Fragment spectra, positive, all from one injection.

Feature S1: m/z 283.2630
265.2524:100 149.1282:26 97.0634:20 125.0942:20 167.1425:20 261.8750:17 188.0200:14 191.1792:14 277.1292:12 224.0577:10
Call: C18H35O2+; most likely C18H34O2 as [M+H]+. No structure assigned. (p = 0.76). Retention 156 s.
Peak assignments: 97.0634 C6H9O+; 125.0942 C8H13O+; 167.1425 C11H19O+; 265.2524 C18H33O+ (H2O lost)

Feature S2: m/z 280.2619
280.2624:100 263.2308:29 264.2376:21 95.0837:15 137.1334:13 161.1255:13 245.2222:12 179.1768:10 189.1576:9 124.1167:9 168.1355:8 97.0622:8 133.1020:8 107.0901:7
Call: Best ion formula, uncertain: C18H34NO+. Retention 409 s.

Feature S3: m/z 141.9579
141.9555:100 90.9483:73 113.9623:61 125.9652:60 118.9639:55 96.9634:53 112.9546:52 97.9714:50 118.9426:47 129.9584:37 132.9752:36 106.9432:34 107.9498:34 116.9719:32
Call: Likely inorganic or metal-containing ion. A better scan would help confirm this. (p = 0.78). Retention 598 s.

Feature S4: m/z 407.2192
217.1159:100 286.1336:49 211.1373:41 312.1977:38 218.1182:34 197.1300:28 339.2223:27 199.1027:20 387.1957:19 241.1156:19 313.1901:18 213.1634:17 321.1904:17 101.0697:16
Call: Small ions: 101.0697 C4H9N2O+. Formula candidates: C18H35N2O6S+, score 0.08. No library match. Retention 157 s.

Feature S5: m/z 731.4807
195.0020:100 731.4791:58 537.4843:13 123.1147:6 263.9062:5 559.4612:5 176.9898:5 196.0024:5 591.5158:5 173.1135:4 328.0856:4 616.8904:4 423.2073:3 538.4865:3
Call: Best ion formula, uncertain: C37H73NaO10P+. Retention 513 s.
Peak assignments: 195.0020 C3H9NaO6P+; 731.4791 precursor

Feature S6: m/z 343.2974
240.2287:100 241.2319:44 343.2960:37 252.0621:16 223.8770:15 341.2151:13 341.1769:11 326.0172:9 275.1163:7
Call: Best ion formula, uncertain: C19H39N2O3+. (p = 0.69). Retention 279 s.
Peak assignments: 240.2287 C15H30NO+; 343.2960 precursor

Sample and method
Sample origin: Staphylococcus aureus
Acquired on: maXis
Extract: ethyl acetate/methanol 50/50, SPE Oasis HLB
Material: bacterial isolate extract
Clinical group: atopic dermatitis
Study: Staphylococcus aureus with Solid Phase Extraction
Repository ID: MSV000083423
